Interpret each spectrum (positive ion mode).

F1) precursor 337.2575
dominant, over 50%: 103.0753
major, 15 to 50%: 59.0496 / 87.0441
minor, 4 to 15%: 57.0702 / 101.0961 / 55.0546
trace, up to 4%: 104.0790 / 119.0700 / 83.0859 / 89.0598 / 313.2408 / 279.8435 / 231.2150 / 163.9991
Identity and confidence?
Likely formula C17H36O6 ([M+H]+, ion C17H37O6+). Class: Organooxygen compounds. RT = 5.7 min.
Assigned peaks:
  103.0753 = C5H11O2+
  101.0961 = C6H13O+
  87.0441 = C4H7O2+
  59.0496 = C3H7O+
  57.0702 = C4H9+
  55.0546 = C4H7+
Candidates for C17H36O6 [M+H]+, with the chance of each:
  47% CCCCOCCOCCOCOCCOCCOCCCC
  12% CC(C)COCCOCCOCOCCOCCOCC(C)C
  41% not listed

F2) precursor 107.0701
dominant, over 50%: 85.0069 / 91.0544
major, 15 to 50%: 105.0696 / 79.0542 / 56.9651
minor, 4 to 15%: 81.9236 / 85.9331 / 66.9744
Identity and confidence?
The ion is C4H11O3+. A better scan would help confirm this. Some main peaks are unassigned, so the spectrum may be mixed. RT = 5.9 min

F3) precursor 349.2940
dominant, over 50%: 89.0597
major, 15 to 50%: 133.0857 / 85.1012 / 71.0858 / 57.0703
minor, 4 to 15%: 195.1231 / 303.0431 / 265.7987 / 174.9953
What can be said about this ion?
Likely 2-[2-[2-(2-undecoxyethoxy)ethoxy]ethoxy]ethanol, CCCCCCCCCCCOCCOCCOCCOCCO or a close isomer (C19H40O5, [M+H]+). RT = 6.7 min.
Assigned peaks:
  195.1231 = C8H19O5+
  85.1012 = C6H13+
  71.0858 = C5H11+
  57.0703 = C4H9+
Candidates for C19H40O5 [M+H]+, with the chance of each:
  71% 2-[2-[2-(2-undecoxyethoxy)ethoxy]ethoxy]ethanol, CCCCCCCCCCCOCCOCCOCCOCCO
  29% not listed

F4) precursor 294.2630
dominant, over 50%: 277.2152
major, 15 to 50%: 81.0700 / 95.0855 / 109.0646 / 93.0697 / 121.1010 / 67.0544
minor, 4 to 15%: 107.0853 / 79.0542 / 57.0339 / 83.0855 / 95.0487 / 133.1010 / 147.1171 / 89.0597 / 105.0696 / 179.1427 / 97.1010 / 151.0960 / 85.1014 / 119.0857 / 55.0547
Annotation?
Best ion formula, uncertain: C15H36NO4+. Another ion of the same compound would help confirm this. RT = 5.9 min.
Assigned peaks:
  151.0960 = C6H15O4+
  147.1171 = C11H15+
  133.1010 = C10H13+
  121.1010 = C9H13+
  119.0857 = C9H11+
  109.0646 = C7H9O+
  107.0853 = C8H11+
  105.0696 = C8H9+
  97.1010 = C7H13+
  95.0855 = C7H11+
  95.0487 = C6H7O+
  93.0697 = C7H9+
  85.1014 = C6H13+
  83.0855 = C6H11+
  81.0700 = C6H9+
  79.0542 = C6H7+
  67.0544 = C5H7+
  57.0339 = C3H5O+
  55.0547 = C4H7+

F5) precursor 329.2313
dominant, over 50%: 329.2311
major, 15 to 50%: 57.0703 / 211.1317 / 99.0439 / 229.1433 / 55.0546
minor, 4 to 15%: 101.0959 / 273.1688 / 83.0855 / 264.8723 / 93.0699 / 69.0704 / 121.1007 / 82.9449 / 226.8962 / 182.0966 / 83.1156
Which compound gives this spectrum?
Best ion formula, uncertain: C18H33O5+. RT = 7.7 min.
Assigned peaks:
  329.2311 = C18H33O5+ precursor
  273.1688 = C14H25O5+ (loss of C4H8)
  229.1433 = C12H21O4+
  121.1007 = C9H13+
  101.0959 = C6H13O+
  99.0439 = C5H7O2+
  93.0699 = C7H9+
  83.0855 = C6H11+
  69.0704 = C5H9+
  57.0703 = C4H9+
  55.0546 = C4H7+

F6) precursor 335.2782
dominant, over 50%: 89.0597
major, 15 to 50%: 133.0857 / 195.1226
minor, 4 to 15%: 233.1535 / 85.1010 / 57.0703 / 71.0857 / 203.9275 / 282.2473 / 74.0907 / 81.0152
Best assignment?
Tentatively 2-[2-[2-(2-decoxyethoxy)ethoxy]ethoxy]ethanol, CCCCCCCCCCOCCOCCOCCOCCO or a related isomer (C18H38O5, [M+H]+). RT = 6.3 min.
Assigned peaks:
  195.1226 = C8H19O5+
  85.1010 = C6H13+
  71.0857 = C5H11+
  57.0703 = C4H9+
Candidates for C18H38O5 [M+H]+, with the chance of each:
  67% 2-[2-[2-(2-decoxyethoxy)ethoxy]ethoxy]ethanol, CCCCCCCCCCOCCOCCOCCOCCO
  33% not listed

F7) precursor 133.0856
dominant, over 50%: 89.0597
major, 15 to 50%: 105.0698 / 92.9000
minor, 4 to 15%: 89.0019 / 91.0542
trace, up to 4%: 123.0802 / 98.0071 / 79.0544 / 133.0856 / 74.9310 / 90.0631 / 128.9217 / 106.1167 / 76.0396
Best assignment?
Likely formula C6H12O3 ([M+H]+, ion C6H13O3+). RT = 5.9 min.
Assigned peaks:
  133.0856 = C6H13O3+ precursor
  89.0597 = C4H9O2+ (loss of C2H4O)
Candidates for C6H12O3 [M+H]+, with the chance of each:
  51% Paraldehyde, CC1OC(C)OC(C)O1
  19% 9-Crown-3, C1COCCOCCO1
  30% not listed

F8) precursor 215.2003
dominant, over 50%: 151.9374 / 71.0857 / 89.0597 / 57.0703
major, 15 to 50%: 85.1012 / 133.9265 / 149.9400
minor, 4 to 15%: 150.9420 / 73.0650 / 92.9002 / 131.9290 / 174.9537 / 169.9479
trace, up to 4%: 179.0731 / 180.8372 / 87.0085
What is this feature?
Likely formula C13H26O2 ([M+H]+, ion C13H27O2+). RT = 5.9 min.
Assigned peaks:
  85.1012 = C6H13+
  73.0650 = C4H9O+
  71.0857 = C5H11+
  57.0703 = C4H9+
Candidates, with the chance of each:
  19% 2-(2-nonoxyethoxy)ethanol, CCCCCCCCCOCCOCCO as [M+H-H2O]+
  3% nonyl butyrate, CCCCCCCCCOC(=O)CCC as [M+H]+
  78% not listed

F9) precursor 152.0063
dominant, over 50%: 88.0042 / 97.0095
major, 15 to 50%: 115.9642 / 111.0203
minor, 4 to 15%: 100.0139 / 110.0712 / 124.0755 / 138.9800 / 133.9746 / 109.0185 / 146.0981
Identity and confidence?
Not annotated. RT = 9.4 min

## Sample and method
Species: Homo sapiens
Mass spectrometer: Q Exactive
Preparation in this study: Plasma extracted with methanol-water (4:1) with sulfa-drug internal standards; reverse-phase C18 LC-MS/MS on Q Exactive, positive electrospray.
Sampling clock time: 17:20
Time: Visit1
Clinical group: sleep deprivation
Method: C18 positive mode Q Exactive
Material: blood plasma
Extract: methanol-water (4:1)
Study: ONR Primary - Human-Plasma
Tags: GNPS, metabolomics, sleep, humans
MassIVE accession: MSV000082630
